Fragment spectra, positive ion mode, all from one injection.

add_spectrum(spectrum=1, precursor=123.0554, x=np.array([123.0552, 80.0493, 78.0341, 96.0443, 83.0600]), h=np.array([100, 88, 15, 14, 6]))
[M+H]+ of C6H6N2O, probably Nicotinamide, NC(=O)c1cccnc1. Confidence 0.89. Eluted at 5.2 min.
Chance of each structure for C6H6N2O [M+H]+: Nicotinamide, NC(=O)c1cccnc1 (0.89) | other (0.11)
Peak formulas, by exact mass: 123.0552 = C6H7N2O+ precursor | 96.0443 = C5H6NO+ | 80.0493 = C5H6N+ | 78.0341 = C5H4N+

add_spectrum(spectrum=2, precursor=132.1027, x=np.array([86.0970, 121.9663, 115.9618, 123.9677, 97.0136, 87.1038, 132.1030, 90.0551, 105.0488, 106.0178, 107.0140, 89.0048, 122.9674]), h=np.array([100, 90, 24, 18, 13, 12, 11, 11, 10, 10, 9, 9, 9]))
[M+H]+ of C6H13NO2; a weak lead is Leucine, CC(C)CC(N)C(=O)O or something close to it. Eluted at 5.5 min.

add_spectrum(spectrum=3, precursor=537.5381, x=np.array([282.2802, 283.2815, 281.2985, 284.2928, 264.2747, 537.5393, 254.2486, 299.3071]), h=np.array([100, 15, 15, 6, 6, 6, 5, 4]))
[M+H]+ of C34H68N2O2; a weak lead is N-[2-(hexadecanoylamino)ethyl]hexadecanamide, CCCCCCCCCCCCCCCC(=O)NCCNC(=O)CCCCCCCCCCCCCCC or something close to it. Confidence 0.66. Eluted at 5.5 min.
Chance of each structure for C34H68N2O2 [M+H]+: N-[2-(hexadecanoylamino)ethyl]hexadecanamide, CCCCCCCCCCCCCCCC(=O)NCCNC(=O)CCCCCCCCCCCCCCC (0.66) | other (0.34)
Peak formulas, by exact mass: 537.5393 = C34H69N2O2+ precursor | 299.3071 = C18H39N2O+ | 284.2928 = C18H38NO+ | 282.2802 = C18H36NO+ | 281.2985 = C18H37N2+ | 254.2486 = C16H32NO+

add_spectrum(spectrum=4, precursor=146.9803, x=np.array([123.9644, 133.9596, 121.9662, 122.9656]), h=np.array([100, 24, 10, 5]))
Likely inorganic or metal-containing ion. Confidence 0.80. Eluted at 5.5 min.

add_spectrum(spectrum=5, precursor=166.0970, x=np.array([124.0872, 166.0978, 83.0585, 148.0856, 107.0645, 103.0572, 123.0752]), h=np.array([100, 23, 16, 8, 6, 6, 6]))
Likely formula C8H11N3O ([M+H]+, ion C8H12N3O+). A better scan would help confirm this. Confidence 0.84. Eluted at 5.7 min.
Chance of each structure for C8H11N3O [M+H]+: N-(2,5-dimethylpyrimidin-4-yl)acetamide, CC(=O)Nc1nc(C)ncc1C (in silico) (0.08) | CC(=O)Nc1cnc(C)nc1C (in silico) (0.04) | CC(=O)Nc1nc(C)cnc1C (in silico) (0.03) | other (0.85)
Peak formulas, by exact mass: 166.0978 = C8H12N3O+ precursor | 148.0856 = C8H10N3+ | 124.0872 = C6H10N3+

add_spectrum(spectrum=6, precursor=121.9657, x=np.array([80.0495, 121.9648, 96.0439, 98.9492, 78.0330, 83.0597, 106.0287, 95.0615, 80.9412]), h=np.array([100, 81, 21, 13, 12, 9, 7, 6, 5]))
Likely inorganic or metal-containing ion. A better scan would help confirm this. Confidence 0.78. Eluted at 5.7 min.

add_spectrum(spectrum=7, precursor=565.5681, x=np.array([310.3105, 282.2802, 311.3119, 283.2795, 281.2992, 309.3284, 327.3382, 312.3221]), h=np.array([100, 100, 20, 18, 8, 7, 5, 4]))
[M+H]+ of C36H72N2O2; probably N-[2-(hexadecanoylamino)ethyl]octadecanamide, CCCCCCCCCCCCCCCCCC(=O)NCCNC(=O)CCCCCCCCCCCCCCC or a near isomer. Confidence 0.71. Eluted at 5.8 min.
Chance of each structure for C36H72N2O2 [M+H]+: N-[2-(hexadecanoylamino)ethyl]octadecanamide, CCCCCCCCCCCCCCCCCC(=O)NCCNC(=O)CCCCCCCCCCCCCCC (0.71) | other (0.29)
Peak formulas, by exact mass: 327.3382 = C20H43N2O+ | 310.3105 = C20H40NO+ | 309.3284 = C20H41N2+ | 282.2802 = C18H36NO+

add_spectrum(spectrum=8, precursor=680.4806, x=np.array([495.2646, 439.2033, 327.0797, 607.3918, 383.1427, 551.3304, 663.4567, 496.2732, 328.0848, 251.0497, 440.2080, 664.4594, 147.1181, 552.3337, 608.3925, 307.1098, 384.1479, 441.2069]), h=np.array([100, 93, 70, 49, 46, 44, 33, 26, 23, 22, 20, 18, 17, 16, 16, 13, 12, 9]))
[M+NH4]+ of C42H63O4P; best candidate, uncertain: Tris(2,4-di-tert-butylphenyl)phosphate, CC(C)(C)c1ccc(OP(=O)(Oc2ccc(C(C)(C)C)cc2C(C)(C)C)Oc2ccc(C(C)(C)C)cc2C(C)(C)C)c(C(C)(C)C)c1. Confidence 0.63. Eluted at 6.0 min.
Chance of each structure for C42H63O4P [M+NH4]+: Tris(2,4-di-tert-butylphenyl)phosphate, CC(C)(C)c1ccc(OP(=O)(Oc2ccc(C(C)(C)C)cc2C(C)(C)C)Oc2ccc(C(C)(C)C)cc2C(C)(C)C)c(C(C)(C)C)c1 (0.63) | other (0.37)
Peak formulas, by exact mass: 663.4567 = C42H64O4P+ | 607.3918 = C38H56O4P+ | 551.3304 = C34H48O4P+ | 495.2646 = C30H40O4P+ | 439.2033 = C26H32O4P+ | 383.1427 = C22H24O4P+ | 147.1181 = C11H15+

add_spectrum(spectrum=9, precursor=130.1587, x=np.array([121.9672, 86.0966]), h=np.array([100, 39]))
Composition C8H20N+; not identified further. Some main peaks are unassigned, so the spectrum may be mixed. Eluted at 6.0 min.

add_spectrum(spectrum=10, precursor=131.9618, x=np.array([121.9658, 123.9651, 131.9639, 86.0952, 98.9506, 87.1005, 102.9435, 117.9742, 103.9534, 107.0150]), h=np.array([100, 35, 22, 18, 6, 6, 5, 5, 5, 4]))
Likely inorganic or metal-containing ion. A better scan would help confirm this. Confidence 0.63. Eluted at 6.0 min.

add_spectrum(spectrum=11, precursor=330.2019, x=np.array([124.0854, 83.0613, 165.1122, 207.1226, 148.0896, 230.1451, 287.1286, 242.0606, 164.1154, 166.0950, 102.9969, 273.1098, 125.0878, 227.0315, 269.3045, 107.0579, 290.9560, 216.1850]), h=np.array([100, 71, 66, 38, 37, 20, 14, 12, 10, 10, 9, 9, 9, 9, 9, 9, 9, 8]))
Tentative formulas, best first: C15H28N3O5+ (score 0.09, explains 66%). Low-mass fragments fit 83.0613 C4H7N2+. Eluted at 6.1 min.

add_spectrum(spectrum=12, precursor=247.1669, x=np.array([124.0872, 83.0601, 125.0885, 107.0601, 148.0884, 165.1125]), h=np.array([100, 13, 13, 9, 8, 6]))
Composition C12H19N6+; not identified further. A better scan would help confirm this. Confidence 0.92. Eluted at 6.1 min.
Peak formulas, by exact mass: 165.1125 = C8H13N4+ | 148.0884 = C8H10N3+ | 124.0872 = C6H10N3+ | 107.0601 = C6H7N2+ | 83.0601 = C4H7N2+

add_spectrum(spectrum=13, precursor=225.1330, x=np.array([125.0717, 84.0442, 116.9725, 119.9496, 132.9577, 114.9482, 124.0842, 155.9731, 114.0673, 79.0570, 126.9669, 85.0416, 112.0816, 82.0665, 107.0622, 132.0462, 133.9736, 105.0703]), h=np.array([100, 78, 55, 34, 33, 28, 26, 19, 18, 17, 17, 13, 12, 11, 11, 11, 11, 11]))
Low-mass fragments fit 85.0416 C3H5N2O+, 82.0665 C5H8N+. Eluted at 6.1 min.

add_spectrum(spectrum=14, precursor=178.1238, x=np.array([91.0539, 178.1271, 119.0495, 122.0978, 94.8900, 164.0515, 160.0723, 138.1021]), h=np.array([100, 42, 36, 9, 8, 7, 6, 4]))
Composition C11H16NO+; not identified further. A better scan would help confirm this. Confidence 0.95. Eluted at 6.2 min.
Chance of each structure for C11H16NO [M]+: (2-formylphenyl)methyl-trimethylazanium, C[N+](C)(C)Cc1ccccc1C=O (0.31) | (4-formylphenyl)methyl-trimethylazanium, C[N+](C)(C)Cc1ccc(C=O)cc1 (0.20) | trimethyl-(2-oxo-1-phenylethyl)azanium, C[N+](C)(C)C(C=O)c1ccccc1 (0.04) | trimethyl(phenacyl)azanium, C[N+](C)(C)CC(=O)c1ccccc1 (0.04) | other (0.41)
Peak formulas, by exact mass: 122.0978 = C8H12N+ | 119.0495 = C8H7O+ | 91.0539 = C7H7+

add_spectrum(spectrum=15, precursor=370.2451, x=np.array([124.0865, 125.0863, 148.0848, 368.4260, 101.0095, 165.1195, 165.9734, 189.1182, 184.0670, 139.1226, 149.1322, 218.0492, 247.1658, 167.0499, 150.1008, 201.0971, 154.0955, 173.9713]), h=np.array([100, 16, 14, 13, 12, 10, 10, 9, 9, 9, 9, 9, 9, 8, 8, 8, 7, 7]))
Ion formula probably C22H32N3O2+. A better scan would help confirm this. Confidence 0.71. Eluted at 6.2 min.
Peak formulas, by exact mass: 167.0499 = C12H7O+ | 149.1322 = C11H17+ | 139.1226 = C8H15N2+ | 124.0865 = C6H10N3+

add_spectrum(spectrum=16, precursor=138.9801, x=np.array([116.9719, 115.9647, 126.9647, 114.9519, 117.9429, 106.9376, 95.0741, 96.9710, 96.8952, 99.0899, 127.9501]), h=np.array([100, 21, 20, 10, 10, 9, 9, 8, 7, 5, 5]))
Likely inorganic or metal-containing ion. Confidence 0.80. Eluted at 6.3 min.

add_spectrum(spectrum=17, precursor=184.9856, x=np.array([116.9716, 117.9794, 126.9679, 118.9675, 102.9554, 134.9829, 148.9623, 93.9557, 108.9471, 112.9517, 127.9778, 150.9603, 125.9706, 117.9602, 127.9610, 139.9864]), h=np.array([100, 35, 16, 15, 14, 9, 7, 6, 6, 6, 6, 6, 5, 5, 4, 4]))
Likely inorganic or metal-containing ion. Confidence 0.80. Eluted at 6.3 min.

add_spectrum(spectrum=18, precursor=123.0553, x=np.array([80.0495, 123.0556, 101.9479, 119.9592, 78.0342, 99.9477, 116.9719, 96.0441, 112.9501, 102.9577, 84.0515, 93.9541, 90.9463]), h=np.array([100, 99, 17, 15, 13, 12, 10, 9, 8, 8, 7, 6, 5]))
[M+H]+ of C6H6N2O; best candidate, uncertain: Nicotinamide, NC(=O)c1cccnc1. Confidence 0.56. Eluted at 6.3 min.
Chance of each structure for C6H6N2O [M+H]+: Nicotinamide, NC(=O)c1cccnc1 (0.56) | Isonicotinamide, NC(=O)c1ccncc1 (0.15) | 4H-pyrrolo[1,2-e][1,2,5]oxadiazine, C1=NOc2cccn2C1 (0.07) | other (0.22)
Peak formulas, by exact mass: 123.0556 = C6H7N2O+ precursor | 96.0441 = C5H6NO+ | 80.0495 = C5H6N+ | 78.0342 = C5H4N+

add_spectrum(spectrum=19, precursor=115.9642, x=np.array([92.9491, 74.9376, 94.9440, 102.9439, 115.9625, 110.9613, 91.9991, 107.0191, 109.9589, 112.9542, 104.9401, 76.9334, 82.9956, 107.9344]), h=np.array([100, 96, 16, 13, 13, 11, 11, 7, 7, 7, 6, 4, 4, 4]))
Likely inorganic or metal-containing ion. Confidence 0.80. Eluted at 6.3 min.

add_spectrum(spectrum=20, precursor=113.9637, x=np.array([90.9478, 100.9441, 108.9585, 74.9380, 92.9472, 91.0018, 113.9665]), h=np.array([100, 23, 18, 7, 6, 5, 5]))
Probably not a sample metabolite as such: iron adduct ion, FeC2H4NO+. Confidence 0.96. Eluted at 6.4 min.

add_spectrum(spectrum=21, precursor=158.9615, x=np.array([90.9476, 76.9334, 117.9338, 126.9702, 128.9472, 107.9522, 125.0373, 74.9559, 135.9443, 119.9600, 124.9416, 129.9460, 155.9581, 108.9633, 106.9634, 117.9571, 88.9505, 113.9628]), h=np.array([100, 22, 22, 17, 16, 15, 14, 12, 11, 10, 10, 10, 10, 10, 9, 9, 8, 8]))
Likely inorganic or metal-containing ion. A better scan would help confirm this. Confidence 0.53. Eluted at 6.6 min.

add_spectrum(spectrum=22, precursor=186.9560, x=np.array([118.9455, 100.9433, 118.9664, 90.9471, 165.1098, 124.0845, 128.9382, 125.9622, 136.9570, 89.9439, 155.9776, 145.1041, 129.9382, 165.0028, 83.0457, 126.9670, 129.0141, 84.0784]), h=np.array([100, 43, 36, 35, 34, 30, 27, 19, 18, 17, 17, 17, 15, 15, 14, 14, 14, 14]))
Likely inorganic or metal-containing ion. A better scan would help confirm this. Confidence 0.78. Eluted at 6.6 min.

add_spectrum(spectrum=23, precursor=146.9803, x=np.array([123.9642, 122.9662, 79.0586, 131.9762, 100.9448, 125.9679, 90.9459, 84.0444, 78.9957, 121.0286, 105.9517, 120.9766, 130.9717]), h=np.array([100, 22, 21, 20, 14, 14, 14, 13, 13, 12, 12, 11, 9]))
Likely inorganic or metal-containing ion. A better scan would help confirm this. Confidence 0.61. Eluted at 6.6 min.

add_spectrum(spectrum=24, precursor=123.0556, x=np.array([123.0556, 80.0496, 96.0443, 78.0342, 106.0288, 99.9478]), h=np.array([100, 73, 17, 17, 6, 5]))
[M+H]+ of C6H6N2O, probably Nicotinamide, NC(=O)c1cccnc1. Confidence 0.89. Eluted at 6.7 min.
Chance of each structure for C6H6N2O [M+H]+: Nicotinamide, NC(=O)c1cccnc1 (0.89) | other (0.11)
Peak formulas, by exact mass: 123.0556 = C6H7N2O+ precursor | 106.0288 = C6H4NO+ | 96.0443 = C5H6NO+ | 80.0496 = C5H6N+ | 78.0342 = C5H4N+

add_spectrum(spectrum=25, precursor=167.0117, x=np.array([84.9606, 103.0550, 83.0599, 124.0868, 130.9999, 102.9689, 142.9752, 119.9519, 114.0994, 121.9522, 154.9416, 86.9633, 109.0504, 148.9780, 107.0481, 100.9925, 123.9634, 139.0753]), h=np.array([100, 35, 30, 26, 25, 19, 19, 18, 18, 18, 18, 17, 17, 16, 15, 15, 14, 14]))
Probably not a sample metabolite as such: calcium adduct ion, CaC5H7N2O2+. A better scan would help confirm this. Confidence 0.87. Eluted at 6.7 min.

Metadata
Species: Mus musculus
Mass spectrometer: maXis
Material: heart tissue
Health: uninfected control
Title: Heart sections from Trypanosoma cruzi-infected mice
